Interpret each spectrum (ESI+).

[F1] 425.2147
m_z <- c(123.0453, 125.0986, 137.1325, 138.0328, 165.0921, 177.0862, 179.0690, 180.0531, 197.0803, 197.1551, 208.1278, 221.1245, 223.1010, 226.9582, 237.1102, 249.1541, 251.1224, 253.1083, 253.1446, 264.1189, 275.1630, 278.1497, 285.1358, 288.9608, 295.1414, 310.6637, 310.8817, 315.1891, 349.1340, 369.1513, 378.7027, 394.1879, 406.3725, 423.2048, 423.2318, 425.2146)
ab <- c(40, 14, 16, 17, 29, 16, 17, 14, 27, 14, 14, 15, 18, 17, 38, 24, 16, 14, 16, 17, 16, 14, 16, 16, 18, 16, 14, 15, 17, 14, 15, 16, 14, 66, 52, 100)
Neutral losses: C4H8 to 369.1513. Fragments with one fitting formula: 137.1325 C10H17+. Formula: undetermined. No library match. RT = 758 s

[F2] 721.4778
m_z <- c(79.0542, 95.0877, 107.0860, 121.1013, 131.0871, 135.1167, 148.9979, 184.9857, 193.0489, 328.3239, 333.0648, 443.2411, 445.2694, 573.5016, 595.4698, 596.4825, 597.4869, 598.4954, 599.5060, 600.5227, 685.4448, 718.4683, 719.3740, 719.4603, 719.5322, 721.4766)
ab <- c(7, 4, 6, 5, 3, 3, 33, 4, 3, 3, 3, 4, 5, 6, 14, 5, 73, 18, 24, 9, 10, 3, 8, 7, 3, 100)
ion <- c("C6H7+", NA, "C8H11+", "C9H13+", NA, "C10H15+", "C2H7NaO4P+", NA, "C10H9O4+", NA, NA, NA, NA, NA, NA, NA, "C37H66NaO4+ (C2H5O4P lost)", "C37H67NaO4+•", NA, NA, NA, NA, NA, NA, NA, "precursor")
Tentative composition C39H71NaO8P+. Estimated probability 0.57. RT = 760 s.
Candidates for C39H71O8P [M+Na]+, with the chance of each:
  CCCCCC=CCC=CCC=CCCCCCCCCC(=O)OC(COC(=O)CCCCCCCCCCC)COP(=O)(O)OCC (0.09)
  CCCCC=CCCCCCCCC(=O)OCC(COP(=O)(O)OCC)OC(=O)CCCCCCCCCC=CCC=CCCCCC (0.07)
  CCCC=CCC=CCCCCCCCC(=O)OC(COC(=O)CCCCCCCC=CCCCCCCCC)COP(=O)(O)OCC (0.07)
  CCCCCC=CCC=CCC=CCCCCCCCCC(=O)OC(COC(=O)CCCCCCCCCCCC)COP(=O)(O)OC (0.07)
  not listed (0.70)

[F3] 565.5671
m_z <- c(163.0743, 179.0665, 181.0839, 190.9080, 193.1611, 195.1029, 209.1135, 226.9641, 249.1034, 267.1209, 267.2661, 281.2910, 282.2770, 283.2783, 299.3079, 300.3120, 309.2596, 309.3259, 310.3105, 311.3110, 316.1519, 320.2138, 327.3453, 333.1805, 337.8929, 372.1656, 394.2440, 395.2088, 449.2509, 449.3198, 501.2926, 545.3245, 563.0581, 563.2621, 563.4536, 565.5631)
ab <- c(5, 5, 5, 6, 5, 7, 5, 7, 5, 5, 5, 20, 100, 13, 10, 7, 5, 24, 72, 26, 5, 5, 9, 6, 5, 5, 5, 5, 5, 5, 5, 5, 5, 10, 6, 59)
Ion formula C36H73N2O2+; adduct and structure open. This scan alone may not settle the call. RT = 762 s

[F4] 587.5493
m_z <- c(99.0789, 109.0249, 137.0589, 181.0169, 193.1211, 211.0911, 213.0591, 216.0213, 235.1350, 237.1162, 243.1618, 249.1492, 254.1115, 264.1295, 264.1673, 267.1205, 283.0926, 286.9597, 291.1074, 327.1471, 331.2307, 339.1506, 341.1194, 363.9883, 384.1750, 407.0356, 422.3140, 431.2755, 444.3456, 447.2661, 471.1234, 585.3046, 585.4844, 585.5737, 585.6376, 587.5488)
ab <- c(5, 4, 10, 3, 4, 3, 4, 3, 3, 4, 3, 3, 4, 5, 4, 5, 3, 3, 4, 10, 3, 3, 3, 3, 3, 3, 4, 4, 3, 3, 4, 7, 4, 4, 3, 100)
Ion formula C36H72N2NaO2+; adduct and structure open. This ion alone may not settle the call. RT = 762 s

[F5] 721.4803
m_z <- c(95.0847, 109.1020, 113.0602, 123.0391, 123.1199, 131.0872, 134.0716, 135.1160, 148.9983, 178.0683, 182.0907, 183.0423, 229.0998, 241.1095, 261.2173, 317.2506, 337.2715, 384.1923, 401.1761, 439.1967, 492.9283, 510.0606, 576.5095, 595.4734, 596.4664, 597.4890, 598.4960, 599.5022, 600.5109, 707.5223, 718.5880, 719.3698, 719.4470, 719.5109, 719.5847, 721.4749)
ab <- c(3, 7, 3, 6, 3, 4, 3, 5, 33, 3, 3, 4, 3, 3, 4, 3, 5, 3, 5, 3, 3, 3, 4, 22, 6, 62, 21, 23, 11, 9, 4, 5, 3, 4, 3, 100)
Tentative composition C39H71NaO8P+. This ion alone may not settle the call. RT = 763 s

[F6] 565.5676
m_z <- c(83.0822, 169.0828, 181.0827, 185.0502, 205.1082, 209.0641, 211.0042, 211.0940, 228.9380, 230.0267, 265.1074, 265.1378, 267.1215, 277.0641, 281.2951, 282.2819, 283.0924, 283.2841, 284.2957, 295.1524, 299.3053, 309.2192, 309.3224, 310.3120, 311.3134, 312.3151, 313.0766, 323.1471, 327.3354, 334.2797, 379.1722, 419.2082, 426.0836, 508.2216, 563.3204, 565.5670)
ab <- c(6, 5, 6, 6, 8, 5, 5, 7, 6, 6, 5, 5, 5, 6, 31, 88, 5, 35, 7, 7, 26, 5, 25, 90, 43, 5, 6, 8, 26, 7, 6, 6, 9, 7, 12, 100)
Ion formula C36H73N2O2+; adduct and structure open. RT = 763 s

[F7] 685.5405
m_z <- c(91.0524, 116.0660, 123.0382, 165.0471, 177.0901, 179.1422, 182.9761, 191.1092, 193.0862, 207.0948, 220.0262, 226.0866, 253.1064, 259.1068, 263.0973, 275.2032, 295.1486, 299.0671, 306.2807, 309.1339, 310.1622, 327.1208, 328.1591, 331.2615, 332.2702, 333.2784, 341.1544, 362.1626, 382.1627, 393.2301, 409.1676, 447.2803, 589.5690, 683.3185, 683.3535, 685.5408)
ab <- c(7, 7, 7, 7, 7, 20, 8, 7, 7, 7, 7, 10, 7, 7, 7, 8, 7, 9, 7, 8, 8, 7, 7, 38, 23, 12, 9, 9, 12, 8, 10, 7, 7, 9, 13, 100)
Tentative composition C43H73O6+. This scan alone may not settle the call. RT = 763 s

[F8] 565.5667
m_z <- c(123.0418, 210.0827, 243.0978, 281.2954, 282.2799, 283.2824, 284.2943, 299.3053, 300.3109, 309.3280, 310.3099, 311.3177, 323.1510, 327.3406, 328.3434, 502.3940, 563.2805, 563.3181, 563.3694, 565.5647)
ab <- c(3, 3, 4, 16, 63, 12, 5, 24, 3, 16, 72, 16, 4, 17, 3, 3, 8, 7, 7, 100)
ion <- c(NA, NA, NA, "C18H37N2+", "C18H36NO+", NA, "C18H38NO+", "C18H39N2O+", NA, NA, "C20H40NO+", NA, NA, NA, NA, NA, NA, NA, NA, "precursor")
Likely N-[2-(hexadecanoylamino)ethyl]octadecanamide, CCCCCCCCCCCCCCCCCC(=O)NCCNC(=O)CCCCCCCCCCCCCCC or a close isomer (C36H72N2O2, [M+H]+). Estimated probability 0.71. RT = 764 s.
Candidates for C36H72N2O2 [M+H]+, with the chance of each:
  N-[2-(hexadecanoylamino)ethyl]octadecanamide, CCCCCCCCCCCCCCCCCC(=O)NCCNC(=O)CCCCCCCCCCCCCCC (0.71)
  not listed (0.29)

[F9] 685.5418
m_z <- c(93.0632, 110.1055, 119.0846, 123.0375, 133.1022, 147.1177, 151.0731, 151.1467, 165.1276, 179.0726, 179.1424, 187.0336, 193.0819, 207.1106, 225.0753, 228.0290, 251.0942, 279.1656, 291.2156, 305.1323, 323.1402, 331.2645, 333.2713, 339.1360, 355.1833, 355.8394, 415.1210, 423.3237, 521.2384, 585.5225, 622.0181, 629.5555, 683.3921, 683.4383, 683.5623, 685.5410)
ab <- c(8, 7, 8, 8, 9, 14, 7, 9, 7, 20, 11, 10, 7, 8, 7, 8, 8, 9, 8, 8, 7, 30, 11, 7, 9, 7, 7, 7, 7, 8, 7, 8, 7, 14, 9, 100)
Tentative composition C43H73O6+. This scan alone may not settle the call. RT = 765 s

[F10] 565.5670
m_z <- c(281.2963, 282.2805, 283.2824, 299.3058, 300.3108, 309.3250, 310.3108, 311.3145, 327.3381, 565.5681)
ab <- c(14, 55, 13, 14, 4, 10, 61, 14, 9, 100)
ion <- c("C18H37N2+", "C18H36NO+", NA, "C18H39N2O+", NA, "C20H41N2+", "C20H40NO+", NA, "C20H43N2O+", "precursor")
Likely N-[2-(hexadecanoylamino)ethyl]octadecanamide, CCCCCCCCCCCCCCCCCC(=O)NCCNC(=O)CCCCCCCCCCCCCCC or a close isomer (C36H72N2O2, [M+H]+). This scan alone may not settle the call. Estimated probability 0.74. RT = 766 s.
Candidates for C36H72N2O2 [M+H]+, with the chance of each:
  N-[2-(hexadecanoylamino)ethyl]octadecanamide, CCCCCCCCCCCCCCCCCC(=O)NCCNC(=O)CCCCCCCCCCCCCCC (0.74)
  not listed (0.26)

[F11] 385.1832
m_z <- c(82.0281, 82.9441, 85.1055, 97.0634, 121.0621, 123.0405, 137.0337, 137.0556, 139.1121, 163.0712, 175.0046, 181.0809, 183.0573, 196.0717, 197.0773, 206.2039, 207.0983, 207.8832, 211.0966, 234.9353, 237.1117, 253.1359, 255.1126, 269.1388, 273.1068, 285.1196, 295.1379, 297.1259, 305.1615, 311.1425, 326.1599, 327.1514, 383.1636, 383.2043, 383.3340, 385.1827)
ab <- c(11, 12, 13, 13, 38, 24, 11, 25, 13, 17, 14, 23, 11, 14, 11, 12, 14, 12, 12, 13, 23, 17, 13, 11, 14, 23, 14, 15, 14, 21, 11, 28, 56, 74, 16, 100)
Fragments with one fitting formula: 139.1121 C9H15O+, 82.0281 C4H4NO+. Formula: undetermined. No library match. RT = 767 s

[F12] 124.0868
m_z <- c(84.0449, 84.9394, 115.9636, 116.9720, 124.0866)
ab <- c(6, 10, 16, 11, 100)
Tentative composition C6H10N3+. RT = 767 s

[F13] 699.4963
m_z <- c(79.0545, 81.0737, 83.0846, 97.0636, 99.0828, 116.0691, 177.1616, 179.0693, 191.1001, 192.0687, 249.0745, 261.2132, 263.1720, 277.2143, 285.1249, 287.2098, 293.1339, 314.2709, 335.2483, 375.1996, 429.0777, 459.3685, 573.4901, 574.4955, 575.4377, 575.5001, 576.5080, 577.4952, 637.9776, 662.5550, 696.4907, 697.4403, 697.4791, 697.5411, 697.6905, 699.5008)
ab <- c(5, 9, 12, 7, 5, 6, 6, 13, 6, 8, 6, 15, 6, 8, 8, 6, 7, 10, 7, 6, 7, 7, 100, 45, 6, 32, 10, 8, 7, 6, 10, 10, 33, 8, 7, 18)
ion <- c("C6H7+", NA, "C6H11+", NA, NA, NA, NA, "C10H11O3+", NA, NA, NA, NA, NA, NA, "C14H22O4P+", NA, NA, NA, NA, NA, NA, NA, "C37H65O4+ (C2H7O4P lost)", NA, NA, "C37H67O4+ (C2H5O4P lost)", NA, NA, NA, NA, NA, NA, NA, NA, NA, "precursor")
Likely CCCCCC=CCC=CCCCCCCCC(=O)OC(COC(=O)CCCCCCCC=CCCCCCC)COP(=O)(O)OCC or a close isomer (C39H71O8P, [M+H]+). Estimated probability 0.74. RT = 767 s.
Candidates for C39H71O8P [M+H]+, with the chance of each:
  CCCC=CCCCCCCCC(=O)OCC(COP(=O)(O)OCC)OC(=O)CCCCCCCCCC=CCC=CCCCCCC (0.13)
  CCCCC=CCC=CCCCCCCCC(=O)OC(COC(=O)CCCCCCCC=CCCCCCCC)COP(=O)(O)OCC (0.11)
  CCC=CCC=CCC=CCCCCCCCCCC(=O)OC(COC(=O)CCCCCCCCCCCCC)COP(=O)(O)OCC (0.10)
  CCC=CCC=CCC=CCCCCCCCC(=O)OC(COC(=O)CCCCCCCCCCCCCCC)COP(=O)(O)OCC (0.07)
  CCCCCC=CCC=CCCCCCCCC(=O)OC(COC(=O)CCCCCCCC=CCCCCCC)COP(=O)(O)OCC (0.05)
  not listed (0.54)

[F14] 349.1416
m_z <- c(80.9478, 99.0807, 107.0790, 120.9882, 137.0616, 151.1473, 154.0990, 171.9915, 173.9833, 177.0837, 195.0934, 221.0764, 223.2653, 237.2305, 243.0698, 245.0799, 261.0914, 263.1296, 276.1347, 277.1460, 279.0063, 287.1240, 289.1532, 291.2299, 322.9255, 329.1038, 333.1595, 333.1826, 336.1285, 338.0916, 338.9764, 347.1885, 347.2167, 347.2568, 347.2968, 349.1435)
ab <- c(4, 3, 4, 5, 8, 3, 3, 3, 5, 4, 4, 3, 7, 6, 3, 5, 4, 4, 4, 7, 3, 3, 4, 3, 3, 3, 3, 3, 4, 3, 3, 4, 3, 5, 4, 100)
Fragments with one fitting formula: 151.1473 C11H19+, 99.0807 C6H11O+. Formula: undetermined. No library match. RT = 770 s

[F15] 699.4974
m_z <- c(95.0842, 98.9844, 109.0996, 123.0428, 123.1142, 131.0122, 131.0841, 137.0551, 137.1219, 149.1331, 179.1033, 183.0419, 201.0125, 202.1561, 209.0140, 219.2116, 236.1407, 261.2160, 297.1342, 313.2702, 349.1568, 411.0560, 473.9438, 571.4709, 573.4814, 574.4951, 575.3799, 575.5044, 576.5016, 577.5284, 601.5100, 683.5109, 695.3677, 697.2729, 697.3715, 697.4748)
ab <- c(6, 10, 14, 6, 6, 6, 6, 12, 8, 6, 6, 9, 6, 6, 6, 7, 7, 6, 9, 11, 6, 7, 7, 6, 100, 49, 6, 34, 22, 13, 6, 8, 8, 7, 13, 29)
ion <- c(NA, "H4O4P+", NA, NA, NA, NA, NA, NA, NA, "C11H17+", NA, "C5H12O5P+", NA, NA, NA, "C16H27+", NA, NA, NA, NA, NA, NA, NA, "C37H63O4+ (C2H9O4P lost)", NA, "C37H66O4+•", NA, "C37H67O4+ (C2H5O4P lost)", NA, NA, NA, NA, NA, NA, NA, NA)
Likely CCC=CCC=CCC=CCCCCCCCC(=O)OC(COC(=O)CCCCCCCCCCCCCCC)COP(=O)(O)OCC or a close isomer (C39H71O8P, [M+H]+). Estimated probability 0.74. RT = 770 s.
Candidates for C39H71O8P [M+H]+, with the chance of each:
  CCC=CCC=CCC=CCCCCCCCC(=O)OC(COC(=O)CCCCCCCCCCCCCCC)COP(=O)(O)OCC (0.13)
  CCCCC=CCC=CCCCCCCCC(=O)OC(COC(=O)CCCCCCCC=CCCCCCCC)COP(=O)(O)OCC (0.11)
  CCC=CCC=CCC=CCCCCCCCCCC(=O)OC(COC(=O)CCCCCCCCCCCCC)COP(=O)(O)OCC (0.08)
  CCCCCC=CCC=CCCCCCCCC(=O)OC(COC(=O)CCCCCCCC=CCCCCCC)COP(=O)(O)OCC (0.07)
  CCCC=CCC=CCCCCCCCC(=O)OC(COC(=O)CCCCCCCC=CCCCCCCCC)COP(=O)(O)OCC (0.06)
  not listed (0.55)

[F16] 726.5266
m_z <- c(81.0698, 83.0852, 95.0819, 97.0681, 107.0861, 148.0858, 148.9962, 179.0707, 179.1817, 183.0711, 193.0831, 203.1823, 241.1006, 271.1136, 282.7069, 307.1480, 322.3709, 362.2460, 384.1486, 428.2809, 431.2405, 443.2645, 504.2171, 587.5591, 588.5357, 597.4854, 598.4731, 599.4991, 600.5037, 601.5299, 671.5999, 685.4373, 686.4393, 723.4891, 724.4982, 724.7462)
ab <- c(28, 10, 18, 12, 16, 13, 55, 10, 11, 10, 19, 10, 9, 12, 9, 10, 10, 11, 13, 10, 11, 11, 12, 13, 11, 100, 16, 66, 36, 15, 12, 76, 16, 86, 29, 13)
Neutral losses: C5H7NO3 to 597.4854. Fragments with one fitting formula: 107.0861 C8H11+, 83.0852 C6H11+, 81.0698 C6H9+. Formula: undetermined. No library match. RT = 772 s

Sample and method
Mass spectrometer: maXis 4G
This injection: run type: blank; method: maXis 4G LC-MS
Title: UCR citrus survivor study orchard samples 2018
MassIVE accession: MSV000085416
